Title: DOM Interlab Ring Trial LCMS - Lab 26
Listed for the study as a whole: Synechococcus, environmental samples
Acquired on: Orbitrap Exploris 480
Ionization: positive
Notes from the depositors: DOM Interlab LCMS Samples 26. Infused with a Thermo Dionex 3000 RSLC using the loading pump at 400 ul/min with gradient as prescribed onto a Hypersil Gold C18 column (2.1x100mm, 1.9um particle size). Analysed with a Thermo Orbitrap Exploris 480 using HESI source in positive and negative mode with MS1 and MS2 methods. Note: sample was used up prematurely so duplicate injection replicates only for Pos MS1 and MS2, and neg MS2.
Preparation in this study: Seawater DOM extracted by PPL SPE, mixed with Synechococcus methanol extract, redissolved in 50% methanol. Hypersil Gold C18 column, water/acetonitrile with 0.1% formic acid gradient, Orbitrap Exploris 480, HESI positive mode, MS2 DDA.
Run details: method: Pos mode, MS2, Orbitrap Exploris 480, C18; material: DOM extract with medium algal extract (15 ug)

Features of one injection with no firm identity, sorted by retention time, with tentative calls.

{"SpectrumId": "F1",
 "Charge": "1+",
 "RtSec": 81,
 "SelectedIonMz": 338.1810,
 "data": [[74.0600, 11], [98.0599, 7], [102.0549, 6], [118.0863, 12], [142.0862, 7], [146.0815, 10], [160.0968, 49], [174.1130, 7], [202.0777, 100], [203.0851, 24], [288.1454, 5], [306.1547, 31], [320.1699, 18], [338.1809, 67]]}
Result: Neutral losses: H2O to 320.1699, CH4O to 306.1547. C14H28NO8+; most likely C14H27NO8 as [M+H]+. No structure assigned.

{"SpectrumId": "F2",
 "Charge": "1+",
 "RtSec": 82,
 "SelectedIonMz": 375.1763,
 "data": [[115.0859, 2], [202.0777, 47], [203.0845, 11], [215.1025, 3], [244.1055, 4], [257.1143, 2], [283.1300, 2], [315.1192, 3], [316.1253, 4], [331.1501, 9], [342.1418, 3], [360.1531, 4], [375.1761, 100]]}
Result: Ranked ion formulas (unconfirmed): C16H27N2O8+, score 0.31. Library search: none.

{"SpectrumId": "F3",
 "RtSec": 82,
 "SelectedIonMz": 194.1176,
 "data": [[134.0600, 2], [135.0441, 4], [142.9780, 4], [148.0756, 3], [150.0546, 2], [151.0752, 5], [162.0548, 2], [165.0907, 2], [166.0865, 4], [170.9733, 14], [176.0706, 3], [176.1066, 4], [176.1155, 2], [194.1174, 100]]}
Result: Neutral losses: H2O to 176.1066, C2H4 to 166.0865, C2H6O to 148.0756, C3H9N to 135.0441. C11H16NO2+; most likely C11H15NO2 as [M+H]+. No structure assigned.

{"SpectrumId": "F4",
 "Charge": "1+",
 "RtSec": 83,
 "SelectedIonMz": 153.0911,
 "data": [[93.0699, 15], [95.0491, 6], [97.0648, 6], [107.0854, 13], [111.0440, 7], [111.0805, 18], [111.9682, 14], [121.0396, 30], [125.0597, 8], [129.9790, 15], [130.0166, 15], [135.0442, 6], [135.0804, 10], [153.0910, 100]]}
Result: Neutral losses: H2O to 135.0804, C2H2O to 111.0805, CH2O2 to 107.0854, C2H4O2 to 93.0699. Main product ions: 135.0804 C9H11O+, 111.0805 C7H11O+, 107.0854 C8H11+, 93.0699 C7H9+. The ion is C9H13O2+.

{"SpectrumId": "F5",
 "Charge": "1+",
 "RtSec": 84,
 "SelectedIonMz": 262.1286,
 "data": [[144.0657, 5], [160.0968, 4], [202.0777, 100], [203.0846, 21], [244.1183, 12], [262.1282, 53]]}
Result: Neutral losses: H2O to 244.1183. Fragments with one fitting formula: 144.0657 C6H10NO3+. No confident formula. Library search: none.

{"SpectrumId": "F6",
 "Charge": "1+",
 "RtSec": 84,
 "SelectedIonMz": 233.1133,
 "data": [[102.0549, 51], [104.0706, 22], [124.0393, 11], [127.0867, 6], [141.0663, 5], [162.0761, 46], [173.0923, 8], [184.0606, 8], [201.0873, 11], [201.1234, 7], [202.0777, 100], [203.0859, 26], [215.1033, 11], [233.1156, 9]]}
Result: Neutral losses: H2O to 215.1033, CH4O to 201.0873, C5H7NO3 to 104.0706. Main product ions: 215.1033 C9H15N2O4+, 201.0873 C8H13N2O4+, 162.0761 C6H12NO4+, 124.0393 C6H6NO2+, 104.0706 C4H10NO2+, 102.0549 C4H8NO2+. C9H17N2O5+; most likely C9H16N2O5 as [M+H]+. No structure assigned. Likely class: Carboxylic acids and derivatives. Estimated probability 0.86.

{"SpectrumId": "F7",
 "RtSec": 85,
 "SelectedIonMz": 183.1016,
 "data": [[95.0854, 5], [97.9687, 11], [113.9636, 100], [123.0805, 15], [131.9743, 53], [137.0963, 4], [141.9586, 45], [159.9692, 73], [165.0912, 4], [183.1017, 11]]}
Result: Reads as inorganic or metal-containing ion. This scan alone may not settle the call. Estimated probability 0.78.

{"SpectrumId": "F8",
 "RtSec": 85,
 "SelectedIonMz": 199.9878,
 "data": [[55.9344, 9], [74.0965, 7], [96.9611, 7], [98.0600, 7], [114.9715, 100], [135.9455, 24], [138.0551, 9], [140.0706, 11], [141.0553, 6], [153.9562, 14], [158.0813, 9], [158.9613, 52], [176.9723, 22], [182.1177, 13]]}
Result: Likely iron adduct ion: FeC5H8N2O3+. Estimated probability 0.91.

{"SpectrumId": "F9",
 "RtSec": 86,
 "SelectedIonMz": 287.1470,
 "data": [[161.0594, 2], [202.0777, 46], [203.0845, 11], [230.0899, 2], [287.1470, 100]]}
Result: Best ion formula, uncertain: C17H20NO3+. The selected precursor is its M+1 isotope peak. Estimated probability 0.76.

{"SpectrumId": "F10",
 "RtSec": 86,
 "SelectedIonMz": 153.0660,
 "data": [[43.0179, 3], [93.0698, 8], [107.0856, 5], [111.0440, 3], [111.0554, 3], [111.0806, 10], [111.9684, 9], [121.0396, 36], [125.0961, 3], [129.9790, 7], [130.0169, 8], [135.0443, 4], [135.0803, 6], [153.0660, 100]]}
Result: Neutral losses: CH4O to 121.0396. Best ion formula, uncertain: C7H9N2O2+.

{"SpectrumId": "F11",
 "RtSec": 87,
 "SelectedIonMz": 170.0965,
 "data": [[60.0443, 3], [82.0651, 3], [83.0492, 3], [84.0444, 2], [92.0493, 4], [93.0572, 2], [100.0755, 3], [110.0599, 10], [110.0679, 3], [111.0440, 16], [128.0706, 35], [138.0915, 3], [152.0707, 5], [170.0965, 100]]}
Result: Neutral losses: C6H6 to 92.0493. Best ion formula, uncertain: C12H12N+.

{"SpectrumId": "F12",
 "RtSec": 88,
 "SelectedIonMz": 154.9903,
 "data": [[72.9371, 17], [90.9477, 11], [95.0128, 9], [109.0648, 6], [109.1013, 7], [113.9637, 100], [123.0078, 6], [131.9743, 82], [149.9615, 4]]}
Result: Reads as inorganic or metal-containing ion. Estimated probability 0.80.

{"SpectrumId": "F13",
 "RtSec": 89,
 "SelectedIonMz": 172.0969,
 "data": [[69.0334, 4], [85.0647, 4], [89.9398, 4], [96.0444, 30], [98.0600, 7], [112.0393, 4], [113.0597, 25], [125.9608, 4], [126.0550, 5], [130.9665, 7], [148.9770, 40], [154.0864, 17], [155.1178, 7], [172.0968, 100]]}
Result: Neutral losses: H2O to 154.0864, C2H6O to 126.0550. Main product ions: 113.0597 C6H9O2+, 96.0444 C5H6NO+. Best ion formula, uncertain: C8H14NO3+. Estimated probability 0.62.

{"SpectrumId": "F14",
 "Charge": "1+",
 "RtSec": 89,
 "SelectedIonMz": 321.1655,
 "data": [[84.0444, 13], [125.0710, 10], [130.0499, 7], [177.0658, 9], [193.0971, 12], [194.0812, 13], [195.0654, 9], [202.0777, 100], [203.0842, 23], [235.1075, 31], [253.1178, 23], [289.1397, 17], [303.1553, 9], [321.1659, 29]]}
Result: Neutral losses: CH4O to 289.1397. Fragments with one fitting formula: 130.0499 C5H8NO3+, 125.0710 C6H9N2O+, 84.0444 C4H6NO+. No confident formula. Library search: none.

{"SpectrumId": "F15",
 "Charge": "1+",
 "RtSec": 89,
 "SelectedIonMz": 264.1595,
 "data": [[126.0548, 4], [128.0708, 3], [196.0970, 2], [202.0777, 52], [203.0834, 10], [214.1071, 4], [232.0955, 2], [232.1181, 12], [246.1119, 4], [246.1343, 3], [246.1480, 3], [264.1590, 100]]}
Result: Best ion formula, uncertain: C15H22NO3+. This spectrum alone may not be enough to confirm it.

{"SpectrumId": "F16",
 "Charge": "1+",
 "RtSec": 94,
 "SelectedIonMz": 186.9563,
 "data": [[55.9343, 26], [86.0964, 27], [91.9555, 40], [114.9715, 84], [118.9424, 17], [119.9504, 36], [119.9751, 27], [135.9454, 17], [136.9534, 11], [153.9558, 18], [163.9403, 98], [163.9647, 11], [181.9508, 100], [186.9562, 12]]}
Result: Reads as inorganic or metal-containing ion. Estimated probability 0.80.

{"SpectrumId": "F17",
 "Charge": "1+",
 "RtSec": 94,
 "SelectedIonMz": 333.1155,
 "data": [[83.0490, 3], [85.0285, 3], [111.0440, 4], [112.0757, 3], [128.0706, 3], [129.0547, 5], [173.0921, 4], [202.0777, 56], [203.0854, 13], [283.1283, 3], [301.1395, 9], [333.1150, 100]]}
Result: Fragments with one fitting formula: 173.0921 C7H13N2O3+, 129.0547 C6H9O3+, 128.0706 C6H10NO2+, 112.0757 C6H10NO+, 111.0440 C6H7O2+, 83.0490 C5H7O+. Ranked ion formulas (unconfirmed): C18H21O4S+, score 0.47. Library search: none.

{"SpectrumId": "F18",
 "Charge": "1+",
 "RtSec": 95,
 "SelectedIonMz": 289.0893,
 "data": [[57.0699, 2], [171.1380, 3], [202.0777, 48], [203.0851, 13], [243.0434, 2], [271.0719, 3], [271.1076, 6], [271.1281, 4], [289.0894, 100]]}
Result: Ranked ion formulas (unconfirmed): C16H17O3S+, score 0.84. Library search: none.

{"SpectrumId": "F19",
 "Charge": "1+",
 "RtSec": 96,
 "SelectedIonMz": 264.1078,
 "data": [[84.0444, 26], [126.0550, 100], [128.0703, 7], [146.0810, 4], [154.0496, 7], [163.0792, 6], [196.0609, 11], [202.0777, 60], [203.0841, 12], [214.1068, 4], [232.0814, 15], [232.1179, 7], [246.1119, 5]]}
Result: Neutral losses: CH4O to 232.0814, C6H12O6 to 84.0444. Fragments with one fitting formula: 128.0703 C6H10NO2+, 126.0550 C6H8NO2+, 84.0444 C4H6NO+. No confident formula. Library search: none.

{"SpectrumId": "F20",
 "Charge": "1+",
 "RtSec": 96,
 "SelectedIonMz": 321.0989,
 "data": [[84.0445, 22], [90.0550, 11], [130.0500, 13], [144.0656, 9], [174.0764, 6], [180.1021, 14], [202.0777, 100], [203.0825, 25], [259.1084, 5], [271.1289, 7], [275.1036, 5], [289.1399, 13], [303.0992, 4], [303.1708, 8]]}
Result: Fragments with one fitting formula: 130.0500 C5H8NO3+, 90.0550 C3H8NO2+, 84.0445 C4H6NO+. Ranked ion formulas (unconfirmed): C14H14FN4O4+, score 0.09. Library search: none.

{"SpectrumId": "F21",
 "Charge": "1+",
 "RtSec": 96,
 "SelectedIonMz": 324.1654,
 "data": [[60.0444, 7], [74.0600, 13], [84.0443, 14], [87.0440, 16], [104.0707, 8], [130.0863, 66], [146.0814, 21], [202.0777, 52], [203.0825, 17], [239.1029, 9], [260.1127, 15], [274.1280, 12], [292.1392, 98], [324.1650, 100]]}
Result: Neutral losses: CH4O to 292.1392. Best ion formula, uncertain: C13H26NO8+. This spectrum alone may not be enough to confirm it. Estimated probability 0.73.

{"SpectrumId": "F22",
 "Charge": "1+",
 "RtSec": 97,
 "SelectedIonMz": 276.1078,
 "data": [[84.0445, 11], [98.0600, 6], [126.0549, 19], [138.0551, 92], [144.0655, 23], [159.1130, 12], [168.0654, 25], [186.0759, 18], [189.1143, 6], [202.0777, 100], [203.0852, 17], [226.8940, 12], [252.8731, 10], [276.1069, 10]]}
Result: Neutral losses: C5H8O4 to 144.0655. The ion is C11H18NO7+. Estimated probability 0.96.

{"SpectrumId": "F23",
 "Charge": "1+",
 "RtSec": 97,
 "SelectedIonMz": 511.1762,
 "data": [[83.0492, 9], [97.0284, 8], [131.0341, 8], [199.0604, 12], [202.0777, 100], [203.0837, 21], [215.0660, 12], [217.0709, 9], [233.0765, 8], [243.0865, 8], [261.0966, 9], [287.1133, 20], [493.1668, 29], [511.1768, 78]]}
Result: Fragments with one fitting formula: 131.0341 C5H7O4+, 97.0284 C5H5O2+, 83.0492 C5H7O+. Ranked ion formulas (unconfirmed): C21H36O10PS+, score 0.12. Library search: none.

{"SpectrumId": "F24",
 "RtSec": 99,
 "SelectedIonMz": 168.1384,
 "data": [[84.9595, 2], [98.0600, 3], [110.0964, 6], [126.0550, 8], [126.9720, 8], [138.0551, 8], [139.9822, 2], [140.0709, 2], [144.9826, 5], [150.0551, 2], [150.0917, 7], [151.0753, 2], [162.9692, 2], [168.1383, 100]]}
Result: Best ion formula, uncertain: C10H18NO+. This scan alone may not settle the call.

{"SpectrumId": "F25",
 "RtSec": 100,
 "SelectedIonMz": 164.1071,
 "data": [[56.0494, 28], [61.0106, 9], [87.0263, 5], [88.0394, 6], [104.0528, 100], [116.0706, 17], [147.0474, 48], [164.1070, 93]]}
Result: C10H14NO+; most likely C10H13NO as [M+H]+. No structure assigned. Much of the strong signal is not assigned to this ion.

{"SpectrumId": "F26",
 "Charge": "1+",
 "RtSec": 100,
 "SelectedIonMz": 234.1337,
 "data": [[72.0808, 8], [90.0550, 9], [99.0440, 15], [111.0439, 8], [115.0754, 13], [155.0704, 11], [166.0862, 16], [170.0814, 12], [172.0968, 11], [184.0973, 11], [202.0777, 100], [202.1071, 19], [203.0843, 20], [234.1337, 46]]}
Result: Neutral losses: CH4O to 202.1071. Peaks explained: 202.1071 C9H16NO4+, 166.0862 C9H12NO2+. Best ion formula, uncertain: C10H20NO5+.

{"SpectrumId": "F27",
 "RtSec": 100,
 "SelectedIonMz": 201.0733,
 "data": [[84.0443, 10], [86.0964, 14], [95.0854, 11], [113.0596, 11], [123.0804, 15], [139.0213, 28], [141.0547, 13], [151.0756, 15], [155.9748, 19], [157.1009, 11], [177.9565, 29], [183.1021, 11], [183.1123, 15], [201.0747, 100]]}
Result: Fragments with one fitting formula: 84.0443 C4H6NO+. No confident formula. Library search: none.

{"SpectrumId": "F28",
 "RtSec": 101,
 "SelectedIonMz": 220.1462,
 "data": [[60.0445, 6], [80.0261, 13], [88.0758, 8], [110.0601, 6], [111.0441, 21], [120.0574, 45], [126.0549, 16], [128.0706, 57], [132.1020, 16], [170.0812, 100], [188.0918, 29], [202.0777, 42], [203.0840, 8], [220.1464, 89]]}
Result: Best ion formula, uncertain: C11H23ClNO+. This scan alone may not settle the call.

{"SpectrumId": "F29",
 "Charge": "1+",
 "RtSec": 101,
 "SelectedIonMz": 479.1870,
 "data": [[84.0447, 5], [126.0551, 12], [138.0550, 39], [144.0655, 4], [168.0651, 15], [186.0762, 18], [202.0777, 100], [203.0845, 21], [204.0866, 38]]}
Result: Best ion formula, uncertain: C19H31N2O12+. This spectrum alone may not be enough to confirm it. Estimated probability 0.54.
